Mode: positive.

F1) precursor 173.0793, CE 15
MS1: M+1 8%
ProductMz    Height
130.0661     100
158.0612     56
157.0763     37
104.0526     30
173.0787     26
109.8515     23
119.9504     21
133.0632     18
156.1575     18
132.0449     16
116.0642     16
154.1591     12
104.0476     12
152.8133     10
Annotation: Unassigned. Retention 1.5 min.

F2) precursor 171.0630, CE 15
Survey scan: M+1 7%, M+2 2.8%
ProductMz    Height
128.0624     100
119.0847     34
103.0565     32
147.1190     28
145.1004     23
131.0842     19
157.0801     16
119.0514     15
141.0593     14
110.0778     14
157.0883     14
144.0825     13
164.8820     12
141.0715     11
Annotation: No annotation. Retention 2.0 min.

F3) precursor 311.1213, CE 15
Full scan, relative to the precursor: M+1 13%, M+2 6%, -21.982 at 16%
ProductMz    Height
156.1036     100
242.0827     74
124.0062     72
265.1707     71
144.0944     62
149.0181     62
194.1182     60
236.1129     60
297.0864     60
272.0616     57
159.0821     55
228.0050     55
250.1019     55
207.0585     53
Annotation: Best ion formula, uncertain: C12H20N2NaO6+. This ion alone may not settle the call. Much of the strong signal is not assigned to this ion. Retention 2.3 min.

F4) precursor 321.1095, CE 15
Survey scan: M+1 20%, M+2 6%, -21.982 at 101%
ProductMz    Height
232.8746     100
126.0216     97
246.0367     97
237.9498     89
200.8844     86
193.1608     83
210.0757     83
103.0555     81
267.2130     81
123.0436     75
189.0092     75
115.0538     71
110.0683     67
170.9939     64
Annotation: The ion is C18H18NaO4+. This ion alone may not settle the call. Much of the strong signal is not assigned to this ion. Retention 5.2 min.

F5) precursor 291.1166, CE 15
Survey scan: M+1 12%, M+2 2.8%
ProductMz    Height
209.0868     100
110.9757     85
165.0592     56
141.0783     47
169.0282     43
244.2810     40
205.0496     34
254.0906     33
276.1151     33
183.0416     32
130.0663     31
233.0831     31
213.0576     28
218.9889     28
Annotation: Small ions: 130.0663 C9H8N+. Often a marker: 130.0663 (indole methylene); isomers are possible. Retention 6.2 min.

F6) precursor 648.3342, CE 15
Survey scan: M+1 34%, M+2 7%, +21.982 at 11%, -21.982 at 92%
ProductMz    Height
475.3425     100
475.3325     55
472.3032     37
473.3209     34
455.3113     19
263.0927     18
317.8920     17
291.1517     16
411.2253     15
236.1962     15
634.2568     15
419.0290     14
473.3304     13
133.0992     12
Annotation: Mass differences fit C6H8O6 to 472.3032. Likely formula C32H51NO11 ([M+Na]+, ion C32H51NNaO11+). A better scan would help confirm this. Retention 6.9 min.
Chance of each structure for C32H51NO11 [M+Na]+: 0.07 CC(CCC(=O)NCC(=O)O)C1CCC2C3CCC4CC(OC5OC(C(=O)O)C(O)C(O)C5O)CCC4(C)C3CC(O)C12C (in silico) | 0.05 Glycochenodeoxycholic acid 3-glucuronide, CC(CCC(=O)NCC(=O)O)C1CCC2C3C(O)CC4CC(OC5OC(C(=O)O)C(O)C(O)C5O)CCC4(C)C3CCC12C | 0.88 other

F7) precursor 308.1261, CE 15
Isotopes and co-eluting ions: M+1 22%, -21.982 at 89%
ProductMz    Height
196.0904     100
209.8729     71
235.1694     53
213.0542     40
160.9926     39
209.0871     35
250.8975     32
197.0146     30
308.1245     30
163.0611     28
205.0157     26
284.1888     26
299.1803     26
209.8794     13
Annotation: Best ion formula, uncertain: C17H19NNaO3+. This ion alone may not settle the call. Much of the strong signal is not assigned to this ion. Retention 7.7 min.

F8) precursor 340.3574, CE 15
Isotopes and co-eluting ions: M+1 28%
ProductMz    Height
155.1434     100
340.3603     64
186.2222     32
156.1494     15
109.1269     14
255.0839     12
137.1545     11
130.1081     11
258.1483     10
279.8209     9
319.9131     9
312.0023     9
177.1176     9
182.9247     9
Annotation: Assigned ions: 186.2222 C12H28N+, 155.1434 C10H19O+. Best ion formula, uncertain: C22H46NO+. Retention 7.9 min.

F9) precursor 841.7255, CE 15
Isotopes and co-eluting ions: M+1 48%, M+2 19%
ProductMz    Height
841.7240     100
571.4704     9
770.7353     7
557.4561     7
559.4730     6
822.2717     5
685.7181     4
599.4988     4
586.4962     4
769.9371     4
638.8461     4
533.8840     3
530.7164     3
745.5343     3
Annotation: Best ion formula, uncertain: C54H97O6+. Retention 9.5 min.

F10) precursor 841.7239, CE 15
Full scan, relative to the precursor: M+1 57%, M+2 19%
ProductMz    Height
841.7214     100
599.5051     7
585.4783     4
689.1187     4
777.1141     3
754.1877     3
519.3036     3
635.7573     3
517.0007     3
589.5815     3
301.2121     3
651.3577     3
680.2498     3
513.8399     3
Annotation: Best ion formula, uncertain: C52H98NaO6+. The call may need more than this one scan. Retention 10.0 min.

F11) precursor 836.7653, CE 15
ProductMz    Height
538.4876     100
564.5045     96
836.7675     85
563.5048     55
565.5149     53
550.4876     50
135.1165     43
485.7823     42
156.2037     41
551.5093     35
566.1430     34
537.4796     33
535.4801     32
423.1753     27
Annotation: Peaks explained: 563.5048 C36H67O4+, 538.4876 C33H64NO4+. Best ion formula, uncertain: C52H102NO6+. The spectrum may be mixed. Retention 12.0 min.

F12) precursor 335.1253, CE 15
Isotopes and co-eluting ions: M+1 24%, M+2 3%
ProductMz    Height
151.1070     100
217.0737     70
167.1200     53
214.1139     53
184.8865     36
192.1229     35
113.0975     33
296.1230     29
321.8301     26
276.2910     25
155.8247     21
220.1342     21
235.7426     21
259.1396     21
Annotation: Small ions: 151.1070 C5H15N2O3+, 113.0975 C7H13O+. Retention 12.1 min.

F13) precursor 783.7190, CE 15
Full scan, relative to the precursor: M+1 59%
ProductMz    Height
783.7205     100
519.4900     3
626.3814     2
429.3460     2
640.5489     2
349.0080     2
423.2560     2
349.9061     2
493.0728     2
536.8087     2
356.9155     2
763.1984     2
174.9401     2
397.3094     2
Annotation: Best ion formula, uncertain: C47H95N2O6+. This ion alone may not settle the call. Retention 12.3 min.

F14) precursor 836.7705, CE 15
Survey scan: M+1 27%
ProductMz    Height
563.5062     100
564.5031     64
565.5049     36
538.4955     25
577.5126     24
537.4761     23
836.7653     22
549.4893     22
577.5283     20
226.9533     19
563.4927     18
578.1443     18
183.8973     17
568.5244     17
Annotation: Assigned ions: 564.5031 C35H66NO4+, 563.5062 C36H67O4+, 549.4893 C35H65O4+. Best ion formula, uncertain: C52H102NO6+. Retention 12.4 min.

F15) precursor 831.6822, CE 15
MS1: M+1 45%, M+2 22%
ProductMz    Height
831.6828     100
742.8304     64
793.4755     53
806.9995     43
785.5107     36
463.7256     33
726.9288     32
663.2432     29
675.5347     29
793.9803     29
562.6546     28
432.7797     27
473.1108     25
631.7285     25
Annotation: The ion is C50H96KO6+. This ion alone may not settle the call. Retention 12.8 min.

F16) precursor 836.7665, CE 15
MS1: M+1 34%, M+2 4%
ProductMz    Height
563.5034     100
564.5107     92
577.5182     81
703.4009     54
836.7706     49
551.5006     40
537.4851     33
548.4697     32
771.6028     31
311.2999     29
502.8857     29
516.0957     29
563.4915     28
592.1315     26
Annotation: Fragment formulas: 577.5182 C37H69O4+, 563.5034 C36H67O4+, 551.5006 C35H67O4+, 537.4851 C34H65O4+. Best ion formula, uncertain: C52H102NO6+. Retention 12.9 min.

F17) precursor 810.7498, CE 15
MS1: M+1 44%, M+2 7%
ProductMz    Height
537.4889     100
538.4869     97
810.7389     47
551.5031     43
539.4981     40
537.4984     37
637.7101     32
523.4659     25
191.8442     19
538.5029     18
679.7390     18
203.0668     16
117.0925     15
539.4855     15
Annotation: The ion is C50H100NO6+. Retention 12.9 min.

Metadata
Acquired on: Waters SYNAPT G2-S
